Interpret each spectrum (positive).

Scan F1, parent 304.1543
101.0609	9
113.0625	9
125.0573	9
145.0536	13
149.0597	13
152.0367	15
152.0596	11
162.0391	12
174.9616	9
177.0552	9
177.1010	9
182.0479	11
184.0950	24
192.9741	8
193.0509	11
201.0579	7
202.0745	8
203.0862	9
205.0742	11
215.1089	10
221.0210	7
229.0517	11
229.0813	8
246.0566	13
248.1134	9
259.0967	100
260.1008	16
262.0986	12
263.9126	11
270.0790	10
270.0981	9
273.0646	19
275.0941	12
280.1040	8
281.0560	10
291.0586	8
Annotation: Best ion formula, uncertain: C17H22NO4+. Eluted at 1.5 min.
Assigned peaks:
101.0609 C5H9O2+
149.0597 C9H9O2+ loss of C8H13NO2
177.0552 C10H9O3+ loss of C7H13NO
184.0950 C9H14NO3+ loss of C8H8O
193.0509 C10H9O4+ loss of C7H13N
203.0862 C16H11+ loss of CH11NO4
259.0967 C15H15O4+ loss of C2H7N

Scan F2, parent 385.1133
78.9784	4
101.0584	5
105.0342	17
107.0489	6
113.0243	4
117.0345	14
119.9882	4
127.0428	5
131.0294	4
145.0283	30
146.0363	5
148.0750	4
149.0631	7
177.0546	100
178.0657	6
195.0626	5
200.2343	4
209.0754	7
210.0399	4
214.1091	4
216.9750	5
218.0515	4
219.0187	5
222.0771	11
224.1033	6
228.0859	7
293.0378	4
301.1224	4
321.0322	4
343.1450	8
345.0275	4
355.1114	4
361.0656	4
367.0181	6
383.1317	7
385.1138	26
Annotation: C17H21O10+; most likely C17H20O10 as [M+H]+. No structure assigned. Eluted at 1.5 min.
Assigned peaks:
101.0584 C5H9O2+
105.0342 C7H5O+
107.0489 C7H7O+
113.0243 C5H5O3+
117.0345 C8H5O+
145.0283 C9H5O2+
177.0546 C10H9O3+
385.1138 C17H21O10+ precursor

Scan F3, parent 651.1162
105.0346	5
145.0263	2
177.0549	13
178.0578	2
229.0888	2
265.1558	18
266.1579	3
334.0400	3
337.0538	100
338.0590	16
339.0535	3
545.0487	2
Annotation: Best ion formula, uncertain: C26H28NaO18+. A better scan would help confirm this. Eluted at 1.6 min.
Assigned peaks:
105.0346 C7H5O+
177.0549 C10H9O3+
265.1558 C17H22NaO+

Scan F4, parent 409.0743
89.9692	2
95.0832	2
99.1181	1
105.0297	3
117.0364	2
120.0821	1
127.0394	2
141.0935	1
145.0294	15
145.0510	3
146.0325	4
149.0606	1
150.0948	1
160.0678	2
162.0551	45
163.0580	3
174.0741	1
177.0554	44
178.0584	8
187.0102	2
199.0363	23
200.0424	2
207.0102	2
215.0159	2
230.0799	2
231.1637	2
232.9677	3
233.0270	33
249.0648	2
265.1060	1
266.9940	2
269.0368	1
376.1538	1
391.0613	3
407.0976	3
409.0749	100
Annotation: The ion is C16H18NaO11+. Class: Organooxygen compounds. Eluted at 1.6 min.
Assigned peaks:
105.0297 C5H6NaO+
127.0394 C6H7O3+
145.0294 C9H5O2+
177.0554 C10H9O3+
199.0363 C10H8NaO3+
207.0102 C4H8NaO8+
215.0159 C6H8NaO7+ loss of C10H10O4
391.0613 C16H16NaO10+ loss of H2O
409.0749 C16H18NaO11+ precursor

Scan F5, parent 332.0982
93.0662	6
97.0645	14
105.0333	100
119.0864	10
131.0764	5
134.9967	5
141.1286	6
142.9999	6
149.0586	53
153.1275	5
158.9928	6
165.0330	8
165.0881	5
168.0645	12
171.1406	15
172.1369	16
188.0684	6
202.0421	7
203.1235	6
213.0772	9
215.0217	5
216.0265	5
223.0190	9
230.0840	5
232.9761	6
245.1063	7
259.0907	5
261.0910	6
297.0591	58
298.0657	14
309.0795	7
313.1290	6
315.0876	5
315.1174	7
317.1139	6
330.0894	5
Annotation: C13H18NO9+; most likely C13H14O9 as [M+NH4]+. No structure assigned. A better scan would help confirm this. Eluted at 1.6 min.
Ranked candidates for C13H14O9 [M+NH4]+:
2-benzoyloxy-3,4,5-trihydroxyhexanedioic acid, O=C(OC(C(=O)O)C(O)C(O)C(O)C(=O)O)c1ccccc1: 0.45
O=C(OC(C(O)C(=O)O)C(O)C(O)C(=O)O)c1ccccc1 (in silico): 0.04
not listed: 0.51
Assigned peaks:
97.0645 C6H9O+
105.0333 C7H5O+
119.0864 C9H11+
149.0586 C9H9O2+ loss of C4H9NO7
153.1275 C10H17O+ loss of C3HNO8
158.9928 C5H3O6+ loss of C8H15NO3
168.0645 C8H10NO3+ loss of C5H8O6
213.0772 C10H13O5+ loss of C3H5NO4
297.0591 C13H13O8+ loss of H2O + NH3

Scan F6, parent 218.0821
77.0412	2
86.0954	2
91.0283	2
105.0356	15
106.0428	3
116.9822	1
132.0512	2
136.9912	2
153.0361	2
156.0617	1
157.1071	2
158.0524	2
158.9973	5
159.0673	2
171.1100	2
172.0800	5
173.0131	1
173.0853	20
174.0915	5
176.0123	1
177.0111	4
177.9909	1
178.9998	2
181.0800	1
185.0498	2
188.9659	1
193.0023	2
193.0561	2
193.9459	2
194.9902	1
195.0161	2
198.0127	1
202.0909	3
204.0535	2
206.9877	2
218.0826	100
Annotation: Best ion formula, uncertain: C12H12NO3+. A better scan would help confirm this. Eluted at 1.6 min.

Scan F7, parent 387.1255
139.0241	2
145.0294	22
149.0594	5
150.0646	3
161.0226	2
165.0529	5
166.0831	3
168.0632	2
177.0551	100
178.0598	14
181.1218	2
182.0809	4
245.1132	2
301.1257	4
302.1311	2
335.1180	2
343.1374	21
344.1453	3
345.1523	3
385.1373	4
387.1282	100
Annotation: Formula candidates: C15H24NaO10+ (83% of fragment height). Losses from the precursor: CO2 to 343.1374. Eluted at 1.6 min.

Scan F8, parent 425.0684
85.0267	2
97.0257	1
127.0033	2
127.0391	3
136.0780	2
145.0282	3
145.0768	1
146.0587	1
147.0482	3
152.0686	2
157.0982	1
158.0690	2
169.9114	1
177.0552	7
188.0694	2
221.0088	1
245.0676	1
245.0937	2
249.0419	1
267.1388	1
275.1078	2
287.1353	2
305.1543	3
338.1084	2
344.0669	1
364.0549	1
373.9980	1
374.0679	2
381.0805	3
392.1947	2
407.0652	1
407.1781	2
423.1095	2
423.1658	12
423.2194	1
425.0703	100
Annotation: The ion is C16H18NaO12+. This ion alone may not settle the call. Eluted at 1.6 min.

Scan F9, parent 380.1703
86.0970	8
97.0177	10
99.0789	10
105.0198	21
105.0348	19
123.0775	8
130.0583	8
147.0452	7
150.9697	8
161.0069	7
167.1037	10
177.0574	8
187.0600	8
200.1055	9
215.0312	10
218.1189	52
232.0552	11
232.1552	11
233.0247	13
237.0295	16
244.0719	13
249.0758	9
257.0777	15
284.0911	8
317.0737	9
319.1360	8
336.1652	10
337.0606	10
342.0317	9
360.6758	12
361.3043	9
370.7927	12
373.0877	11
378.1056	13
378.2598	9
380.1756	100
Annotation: Losses from the precursor: C6H10O5 to 218.1189, C6H12O6 to 200.1055. By mass alone: 86.0970 C5H12N+. Eluted at 1.7 min.

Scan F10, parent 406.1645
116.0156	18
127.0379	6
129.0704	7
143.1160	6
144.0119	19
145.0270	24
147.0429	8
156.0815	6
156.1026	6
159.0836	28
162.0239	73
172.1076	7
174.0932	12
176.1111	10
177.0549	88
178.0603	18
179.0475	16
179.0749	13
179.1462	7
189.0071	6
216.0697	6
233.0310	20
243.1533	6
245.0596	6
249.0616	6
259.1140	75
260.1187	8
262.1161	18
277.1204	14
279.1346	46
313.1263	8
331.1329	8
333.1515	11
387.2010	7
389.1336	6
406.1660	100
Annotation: Best ion formula, uncertain: C24H24NO5+. A better scan would help confirm this. Eluted at 1.7 min.

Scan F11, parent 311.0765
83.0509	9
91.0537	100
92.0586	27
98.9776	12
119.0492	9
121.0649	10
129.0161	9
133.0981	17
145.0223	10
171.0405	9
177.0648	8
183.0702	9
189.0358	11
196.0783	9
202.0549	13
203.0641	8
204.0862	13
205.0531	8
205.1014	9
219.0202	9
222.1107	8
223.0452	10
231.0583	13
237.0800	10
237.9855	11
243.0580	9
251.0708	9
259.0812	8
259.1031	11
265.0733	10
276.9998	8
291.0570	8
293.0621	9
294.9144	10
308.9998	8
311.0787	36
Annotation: Best ion formula, uncertain: C14H15O8+. A better scan would help confirm this. Eluted at 1.7 min.

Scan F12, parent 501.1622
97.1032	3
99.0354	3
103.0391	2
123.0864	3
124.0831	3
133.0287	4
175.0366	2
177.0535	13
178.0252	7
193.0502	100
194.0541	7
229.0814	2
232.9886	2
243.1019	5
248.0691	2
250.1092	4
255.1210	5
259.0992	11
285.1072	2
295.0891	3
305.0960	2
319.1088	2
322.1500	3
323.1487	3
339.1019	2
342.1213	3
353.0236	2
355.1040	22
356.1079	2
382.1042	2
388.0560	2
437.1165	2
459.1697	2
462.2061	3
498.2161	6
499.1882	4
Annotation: C22H29O13+; most likely C22H28O13 as [M+H]+. No structure assigned. Eluted at 1.7 min.
Assigned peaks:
133.0287 C8H5O2+
177.0535 C10H9O3+
193.0502 C10H9O4+
243.1019 C15H15O3+
255.1210 C13H19O5+
355.1040 C16H19O9+ loss of C6H10O4

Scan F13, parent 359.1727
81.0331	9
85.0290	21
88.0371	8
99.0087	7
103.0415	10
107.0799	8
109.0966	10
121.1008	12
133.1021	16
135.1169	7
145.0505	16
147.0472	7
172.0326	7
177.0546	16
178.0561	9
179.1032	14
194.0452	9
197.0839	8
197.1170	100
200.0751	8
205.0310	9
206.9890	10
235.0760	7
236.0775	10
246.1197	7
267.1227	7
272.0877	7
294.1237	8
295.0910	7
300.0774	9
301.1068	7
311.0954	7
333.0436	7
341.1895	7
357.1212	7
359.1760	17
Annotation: By mass alone: 135.1169 C10H15+, 133.1021 C10H13+, 107.0799 C3H11N2O2+, 99.0087 C4H3O3+, 85.0290 C4H5O2+. Eluted at 1.7 min.

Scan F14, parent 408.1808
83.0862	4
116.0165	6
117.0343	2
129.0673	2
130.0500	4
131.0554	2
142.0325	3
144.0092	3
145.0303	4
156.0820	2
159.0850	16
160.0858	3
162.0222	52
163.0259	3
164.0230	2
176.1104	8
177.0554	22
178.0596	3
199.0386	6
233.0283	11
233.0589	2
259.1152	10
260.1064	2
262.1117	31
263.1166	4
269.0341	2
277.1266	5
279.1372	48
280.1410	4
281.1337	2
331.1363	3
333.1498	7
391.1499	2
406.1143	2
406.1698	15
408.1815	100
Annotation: [M+H]+ of C16H29N3O7S; a weak lead is CCCC(CCO)SCC(NC(=O)CCC(N)C(=O)O)C(=O)NCC(=O)O or something close to it. Eluted at 1.8 min.
Ranked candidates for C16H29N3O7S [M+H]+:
CCCC(CCO)SCC(NC(=O)CCC(N)C(=O)O)C(=O)NCC(=O)O: 0.23
not listed: 0.77
Assigned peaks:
83.0862 C6H11+
116.0165 C4H6NOS+
130.0500 C5H8NO3+
142.0325 C6H8NOS+
159.0850 C8H15OS+
162.0222 C5H8NO3S+
176.1104 C8H18NOS+
177.0554 C10H9O3+
260.1064 C10H18N3O3S+ loss of C6H12O4
262.1117 C11H20NO4S+ loss of C5H10N2O3
277.1266 C12H21O7+ loss of C4H9N3S
279.1372 C11H23N2O4S+ loss of C5H7NO3
333.1498 C14H25N2O5S+ loss of C2H5NO2
408.1815 C16H30N3O7S+ precursor

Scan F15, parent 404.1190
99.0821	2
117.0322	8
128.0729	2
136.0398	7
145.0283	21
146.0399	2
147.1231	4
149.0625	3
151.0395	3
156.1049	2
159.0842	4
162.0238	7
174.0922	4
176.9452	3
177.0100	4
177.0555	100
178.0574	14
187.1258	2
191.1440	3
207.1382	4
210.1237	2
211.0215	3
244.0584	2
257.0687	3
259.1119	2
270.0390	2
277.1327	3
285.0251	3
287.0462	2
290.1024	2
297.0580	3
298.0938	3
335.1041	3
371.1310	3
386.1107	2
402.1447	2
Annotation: Likely O-Feruloylgalactaric acid, COc1cc(C=CC(=O)OC(C(=O)O)C(O)C(O)C(O)C(=O)O)ccc1O (C16H18O11, [M+NH4]+). Eluted at 1.8 min.
Ranked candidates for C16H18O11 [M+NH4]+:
O-Feruloylgalactaric acid, COc1cc(C=CC(=O)OC(C(=O)O)C(O)C(O)C(O)C(=O)O)ccc1O: 0.77
not listed: 0.23
Assigned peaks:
117.0322 C8H5O+
145.0283 C9H5O2+
177.0555 C10H9O3+ feruloyl acylium

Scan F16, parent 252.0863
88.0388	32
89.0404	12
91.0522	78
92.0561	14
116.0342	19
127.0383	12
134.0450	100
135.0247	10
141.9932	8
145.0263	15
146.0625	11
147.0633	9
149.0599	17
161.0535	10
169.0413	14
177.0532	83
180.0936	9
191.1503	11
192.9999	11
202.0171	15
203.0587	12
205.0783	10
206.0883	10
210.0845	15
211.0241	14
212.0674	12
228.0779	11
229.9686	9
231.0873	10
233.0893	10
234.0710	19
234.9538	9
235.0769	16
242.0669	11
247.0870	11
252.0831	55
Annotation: [M+H]+ of C12H13NO5; probably Phenylacetylaspartic acid, O=C(O)CC(NC(=O)Cc1ccccc1)C(=O)O or a near isomer. Eluted at 1.8 min.

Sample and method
Source: Citrus sinensis
MS platform: maXis 4G
Preparation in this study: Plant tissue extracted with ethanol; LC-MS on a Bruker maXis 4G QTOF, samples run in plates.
Hlb disease rating: 3
Strain: Parson Brown
Material: Leaf
Health: Non-Survivor
Genotype: rootstock: Sour Orange
Title: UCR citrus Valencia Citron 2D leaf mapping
